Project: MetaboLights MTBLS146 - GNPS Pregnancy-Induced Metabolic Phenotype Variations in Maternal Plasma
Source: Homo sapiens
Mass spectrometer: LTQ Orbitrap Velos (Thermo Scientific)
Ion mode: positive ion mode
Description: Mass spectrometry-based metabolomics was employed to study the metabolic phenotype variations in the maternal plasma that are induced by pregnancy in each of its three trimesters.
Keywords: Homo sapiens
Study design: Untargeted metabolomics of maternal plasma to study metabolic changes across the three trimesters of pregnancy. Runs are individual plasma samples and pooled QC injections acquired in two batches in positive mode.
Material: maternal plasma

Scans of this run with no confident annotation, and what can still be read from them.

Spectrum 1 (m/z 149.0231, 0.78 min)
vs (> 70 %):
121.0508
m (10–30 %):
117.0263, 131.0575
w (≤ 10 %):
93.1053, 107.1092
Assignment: Best ion formula, uncertain: C8H5O3+. A better scan would help confirm this. Some main peaks are unassigned, so the spectrum may be mixed.

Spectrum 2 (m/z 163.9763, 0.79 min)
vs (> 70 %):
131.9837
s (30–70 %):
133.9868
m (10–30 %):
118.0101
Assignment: Reads as inorganic or metal-containing ion. A better scan would help confirm this. Confidence 0.64.

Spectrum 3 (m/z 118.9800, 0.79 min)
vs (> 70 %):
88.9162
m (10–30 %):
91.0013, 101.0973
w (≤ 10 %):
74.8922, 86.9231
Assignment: Reads as inorganic or metal-containing ion. A better scan would help confirm this. Confidence 0.78.

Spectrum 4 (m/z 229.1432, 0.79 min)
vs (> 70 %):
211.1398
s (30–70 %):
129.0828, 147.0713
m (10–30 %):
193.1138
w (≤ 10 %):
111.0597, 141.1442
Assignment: Best ion formula, uncertain: C12H21O4+. A better scan would help confirm this. Some main peaks are unassigned, so the spectrum may be mixed.

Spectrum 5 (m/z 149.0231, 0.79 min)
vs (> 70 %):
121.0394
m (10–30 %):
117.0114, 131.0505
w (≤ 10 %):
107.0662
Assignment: Best ion formula, uncertain: C8H5O3+. A better scan would help confirm this. Some main peaks are unassigned, so the spectrum may be mixed.

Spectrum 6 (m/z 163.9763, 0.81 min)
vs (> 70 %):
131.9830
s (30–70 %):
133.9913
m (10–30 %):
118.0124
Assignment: Reads as inorganic or metal-containing ion. A better scan would help confirm this. Confidence 0.75.

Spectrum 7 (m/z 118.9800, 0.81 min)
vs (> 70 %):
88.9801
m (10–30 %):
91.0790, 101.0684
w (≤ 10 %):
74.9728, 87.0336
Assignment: Reads as inorganic or metal-containing ion. A better scan would help confirm this. Confidence 0.78.

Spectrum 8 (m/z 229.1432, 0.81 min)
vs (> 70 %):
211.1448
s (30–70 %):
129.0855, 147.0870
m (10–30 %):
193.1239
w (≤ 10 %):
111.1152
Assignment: Best ion formula, uncertain: C12H21O4+. A better scan would help confirm this. Some main peaks are unassigned, so the spectrum may be mixed.
